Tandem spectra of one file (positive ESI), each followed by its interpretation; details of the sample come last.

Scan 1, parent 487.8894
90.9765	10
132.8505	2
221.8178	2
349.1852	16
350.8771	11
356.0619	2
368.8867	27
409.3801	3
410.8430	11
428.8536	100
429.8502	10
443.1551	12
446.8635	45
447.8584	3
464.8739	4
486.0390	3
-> Likely inorganic or metal-containing ion. Confidence 0.80. Observed at 1.2 min.

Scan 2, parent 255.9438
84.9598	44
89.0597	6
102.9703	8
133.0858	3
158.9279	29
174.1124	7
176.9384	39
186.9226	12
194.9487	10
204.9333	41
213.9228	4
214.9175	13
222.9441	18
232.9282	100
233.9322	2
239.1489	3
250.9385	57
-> Likely inorganic or metal-containing ion. Confidence 0.80. Observed at 1.1 min.

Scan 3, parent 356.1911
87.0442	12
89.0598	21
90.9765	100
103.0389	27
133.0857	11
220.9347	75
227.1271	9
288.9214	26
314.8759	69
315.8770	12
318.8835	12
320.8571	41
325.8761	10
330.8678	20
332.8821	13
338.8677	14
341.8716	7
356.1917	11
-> Best ion formula, uncertain: C14H30NO9+. The call may need more than this one scan. Some main peaks are unassigned, so the spectrum may be mixed. Observed at 1.3 min.

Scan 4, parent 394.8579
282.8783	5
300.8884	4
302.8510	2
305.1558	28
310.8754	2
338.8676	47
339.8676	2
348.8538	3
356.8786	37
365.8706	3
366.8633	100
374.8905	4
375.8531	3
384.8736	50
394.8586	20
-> Likely inorganic or metal-containing ion. Confidence 0.80. Observed at 1.4 min.

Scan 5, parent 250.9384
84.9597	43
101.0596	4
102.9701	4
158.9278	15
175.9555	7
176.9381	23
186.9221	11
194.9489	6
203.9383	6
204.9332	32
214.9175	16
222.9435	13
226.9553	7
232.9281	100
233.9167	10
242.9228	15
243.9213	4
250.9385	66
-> Likely inorganic or metal-containing ion. Confidence 0.80. Observed at 1.3 min.

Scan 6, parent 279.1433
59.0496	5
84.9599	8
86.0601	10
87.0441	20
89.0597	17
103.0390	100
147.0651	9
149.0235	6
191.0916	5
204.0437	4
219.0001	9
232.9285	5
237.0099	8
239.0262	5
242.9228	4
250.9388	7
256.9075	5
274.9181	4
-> Best ion formula, uncertain: C12H23O7+. A better scan would help confirm this. Confidence 0.79. Observed at 1.2 min.
Structure candidates for C12H22O7 [M+H]+, most likely first: 1,4,7,10,13,16-hexaoxacyclooctadecan-2-one, O=C1COCCOCCOCCOCCOCCO1, p=26% | other, p=74%
Peak formulas, by exact mass: m/z 191.0916 C8H15O5+ | m/z 149.0235 C8H5O3+ | m/z 147.0651 C6H11O4+ | m/z 103.0390 C4H7O3+ | m/z 89.0597 C4H9O2+ | m/z 87.0441 C4H7O2+ | m/z 59.0496 C3H7O+

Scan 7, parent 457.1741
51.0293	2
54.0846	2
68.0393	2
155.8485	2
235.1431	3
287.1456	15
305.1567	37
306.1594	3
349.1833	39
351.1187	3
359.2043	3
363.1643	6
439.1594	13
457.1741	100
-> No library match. Ranked ion formulas (unconfirmed): C16H36NaO9P2+ (score 0.20, explains 68%). Observed at 1.2 min.

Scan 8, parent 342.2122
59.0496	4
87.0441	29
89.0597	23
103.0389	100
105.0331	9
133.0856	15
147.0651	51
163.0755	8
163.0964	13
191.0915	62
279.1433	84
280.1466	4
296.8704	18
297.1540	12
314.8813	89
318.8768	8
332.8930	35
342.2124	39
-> Ion C14H32NO8+, likely [M+NH4]+ of C14H28O8; structure open. Confidence 0.89. Observed at 1.2 min.
Structure candidates for C14H28O8 [M+NH4]+, most likely first: CCOC(=O)COCCOCCOCCOCCOCCO, p=7% | CCOC(COCCOCCOCCOCC(=O)O)OCC (in silico), p=5% | other, p=88%
Peak formulas, by exact mass: m/z 342.2124 C14H32NO8+ precursor | m/z 297.1540 C12H25O8+ | m/z 279.1433 C12H23O7+ | m/z 163.0964 C7H15O4+ | m/z 163.0755 C10H11O2+ | m/z 147.0651 C6H11O4+ | m/z 105.0331 C7H5O+ | m/z 103.0389 C4H7O3+ | m/z 89.0597 C4H9O2+ | m/z 87.0441 C4H7O2+ | m/z 59.0496 C3H7O+

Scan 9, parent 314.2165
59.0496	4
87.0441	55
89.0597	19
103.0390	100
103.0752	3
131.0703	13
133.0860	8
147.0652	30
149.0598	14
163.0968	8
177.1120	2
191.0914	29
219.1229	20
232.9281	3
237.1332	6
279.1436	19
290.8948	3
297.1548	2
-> Best ion formula, uncertain: C13H32NO7+. Confidence 0.59. Observed at 1.2 min.
Peak formulas, by exact mass: m/z 237.1332 C10H21O6+ | m/z 219.1229 C10H19O5+ | m/z 163.0968 C7H15O4+ | m/z 149.0598 C9H9O2+ | m/z 147.0652 C6H11O4+ | m/z 131.0703 C6H11O3+ | m/z 103.0390 C4H7O3+ | m/z 89.0597 C4H9O2+ | m/z 87.0441 C4H7O2+ | m/z 59.0496 C3H7O+

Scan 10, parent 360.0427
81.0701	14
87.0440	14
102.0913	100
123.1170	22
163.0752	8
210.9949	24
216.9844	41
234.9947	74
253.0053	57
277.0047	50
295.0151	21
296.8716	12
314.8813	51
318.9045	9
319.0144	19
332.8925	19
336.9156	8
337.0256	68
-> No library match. Formula: undetermined. Low-mass fragments fit 123.1170 C9H15+, 102.0913 C5H12NO+, 87.0440 C4H7O2+, 81.0701 C6H9+. Observed at 1.5 min.

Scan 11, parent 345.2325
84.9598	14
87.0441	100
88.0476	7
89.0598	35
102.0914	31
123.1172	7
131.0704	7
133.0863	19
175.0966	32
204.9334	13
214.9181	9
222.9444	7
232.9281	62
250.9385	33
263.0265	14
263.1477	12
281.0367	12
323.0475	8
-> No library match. Formula: undetermined. Low-mass fragments fit 131.0704 C6H11O3+, 123.1172 C9H15+, 102.0914 C5H12NO+, 89.0598 C4H9O2+, 87.0441 C4H7O2+. Observed at 1.2 min.

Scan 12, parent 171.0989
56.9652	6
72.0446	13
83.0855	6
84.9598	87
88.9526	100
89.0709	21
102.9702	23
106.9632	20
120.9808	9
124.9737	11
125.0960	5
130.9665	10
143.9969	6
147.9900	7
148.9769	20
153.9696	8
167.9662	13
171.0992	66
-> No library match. Formula: undetermined. Observed at 1.5 min.

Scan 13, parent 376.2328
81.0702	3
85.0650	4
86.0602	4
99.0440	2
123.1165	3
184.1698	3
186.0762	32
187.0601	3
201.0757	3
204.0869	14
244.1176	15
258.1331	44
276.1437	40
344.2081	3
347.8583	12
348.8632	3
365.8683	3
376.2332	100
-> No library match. Ranked ion formulas (unconfirmed): C18H34NO7+ (score 0.74, explains 82%). If C18H34NO7+: assigned ions: 344.2081 C17H30NO6+, 276.1437 C12H22NO6+, 258.1331 C12H20NO5+, 244.1176 C11H18NO5+, 204.0869 C8H14NO5+, 201.0757 C9H13O5+, 187.0601 C8H11O5+, 186.0762 C8H12NO4+, 184.1698 C11H22NO+, 123.1165 C9H15+, 99.0440 C5H7O2+, 85.0650 C5H9O+, 81.0702 C6H9+. Observed at 1.4 min.

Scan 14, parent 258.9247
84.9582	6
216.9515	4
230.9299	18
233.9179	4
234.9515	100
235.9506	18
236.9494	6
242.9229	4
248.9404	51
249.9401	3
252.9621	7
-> Likely inorganic or metal-containing ion. Confidence 0.80. Observed at 1.2 min.

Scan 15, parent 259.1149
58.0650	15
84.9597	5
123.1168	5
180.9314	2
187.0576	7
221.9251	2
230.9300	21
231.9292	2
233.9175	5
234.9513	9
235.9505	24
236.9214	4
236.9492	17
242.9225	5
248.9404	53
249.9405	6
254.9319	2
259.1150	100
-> Likely inorganic or metal-containing ion. Confidence 0.80. Observed at 1.1 min.

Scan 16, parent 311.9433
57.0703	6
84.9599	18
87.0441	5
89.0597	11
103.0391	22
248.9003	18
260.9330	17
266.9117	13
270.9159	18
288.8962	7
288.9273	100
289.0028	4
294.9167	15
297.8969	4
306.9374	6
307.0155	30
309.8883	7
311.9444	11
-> Likely inorganic or metal-containing ion. Confidence 0.80. Observed at 1.1 min.

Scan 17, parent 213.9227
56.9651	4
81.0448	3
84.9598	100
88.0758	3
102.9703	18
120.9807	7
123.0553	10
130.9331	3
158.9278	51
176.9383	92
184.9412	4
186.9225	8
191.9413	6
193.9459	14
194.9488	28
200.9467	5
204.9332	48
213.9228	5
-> Likely inorganic or metal-containing ion. Confidence 0.80. Observed at 1.1 min.

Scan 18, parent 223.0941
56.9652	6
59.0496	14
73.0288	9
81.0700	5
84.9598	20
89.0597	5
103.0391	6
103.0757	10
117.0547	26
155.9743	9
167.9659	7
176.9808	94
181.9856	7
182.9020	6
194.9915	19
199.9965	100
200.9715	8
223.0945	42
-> Best ion formula, uncertain: C10H16NaO4+. Some main peaks are unassigned, so the spectrum may be mixed. Observed at 1.3 min.

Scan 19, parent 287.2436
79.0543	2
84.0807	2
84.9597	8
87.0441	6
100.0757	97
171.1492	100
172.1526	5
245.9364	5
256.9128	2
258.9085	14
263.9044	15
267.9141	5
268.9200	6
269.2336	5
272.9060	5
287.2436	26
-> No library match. Ranked ion formulas (unconfirmed): C14H31N4O2+ (score 0.51, explains 48%). If right, neutral C14H30N4O2, [M+H]+. If C14H31N4O2+: fragment formulas: 269.2336 C14H29N4O+, 171.1492 C9H19N2O+, 100.0757 C5H10NO+, 87.0441 C4H7O2+. Observed at 1.3 min.

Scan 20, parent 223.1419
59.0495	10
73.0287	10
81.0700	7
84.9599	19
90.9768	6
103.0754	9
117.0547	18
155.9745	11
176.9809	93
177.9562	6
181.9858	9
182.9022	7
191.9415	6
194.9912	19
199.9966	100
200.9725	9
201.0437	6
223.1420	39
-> Best ion formula, uncertain: C10H20N2NaO2+. This ion alone may not settle the call. Some main peaks are unassigned, so the spectrum may be mixed. Observed at 1.3 min.

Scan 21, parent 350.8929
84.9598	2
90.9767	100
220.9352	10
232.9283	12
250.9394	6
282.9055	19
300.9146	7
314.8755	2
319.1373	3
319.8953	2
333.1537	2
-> Likely inorganic or metal-containing ion. Confidence 0.80. Observed at 1.2 min.

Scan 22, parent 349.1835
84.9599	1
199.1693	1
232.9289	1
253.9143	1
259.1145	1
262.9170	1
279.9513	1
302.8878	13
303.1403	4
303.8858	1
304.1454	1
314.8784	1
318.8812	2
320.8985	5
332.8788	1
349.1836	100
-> Best ion formula, uncertain: C14H30NaO8+. A better scan would help confirm this. Observed at 1.3 min.

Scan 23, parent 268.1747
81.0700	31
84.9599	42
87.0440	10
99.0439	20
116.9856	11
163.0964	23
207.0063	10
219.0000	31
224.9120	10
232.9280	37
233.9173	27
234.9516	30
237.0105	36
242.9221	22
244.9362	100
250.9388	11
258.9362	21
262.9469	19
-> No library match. Formula: undetermined. Low-mass fragments fit 163.0964 C7H15O4+, 81.0700 C6H9+. Observed at 1.5 min.

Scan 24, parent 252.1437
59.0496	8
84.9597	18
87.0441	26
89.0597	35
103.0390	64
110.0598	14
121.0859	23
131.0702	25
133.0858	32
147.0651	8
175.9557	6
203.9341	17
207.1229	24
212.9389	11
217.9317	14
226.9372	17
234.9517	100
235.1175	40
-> Ion C10H22NO6+, likely [M+NH4]+ of C10H18O6; structure open. Confidence 0.88. Observed at 1.4 min.
Structure candidates for C10H18O6 [M+NH4]+, most likely first: O=C1COCCOCCOCCOCCO1 (in silico), p=20% | other, p=80%
Peak formulas, by exact mass: m/z 235.1175 C10H19O6+ | m/z 207.1229 C9H19O5+ | m/z 147.0651 C6H11O4+ | m/z 131.0702 C6H11O3+ | m/z 121.0859 C5H13O3+ | m/z 103.0390 C4H7O3+ | m/z 89.0597 C4H9O2+ | m/z 87.0441 C4H7O2+ | m/z 59.0496 C3H7O+

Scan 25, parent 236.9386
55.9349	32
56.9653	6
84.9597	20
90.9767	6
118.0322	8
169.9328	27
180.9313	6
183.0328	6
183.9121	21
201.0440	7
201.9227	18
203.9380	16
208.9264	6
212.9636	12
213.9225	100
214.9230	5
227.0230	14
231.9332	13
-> Likely inorganic or metal-containing ion. Confidence 0.80. Observed at 1.3 min.

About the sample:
Source: Homo sapiens
Mass spectrometer: Q Exactive
Study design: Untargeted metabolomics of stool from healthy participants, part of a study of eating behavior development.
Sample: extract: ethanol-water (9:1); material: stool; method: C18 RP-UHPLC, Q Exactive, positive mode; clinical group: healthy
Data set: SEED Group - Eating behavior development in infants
Keywords: Metabolomics
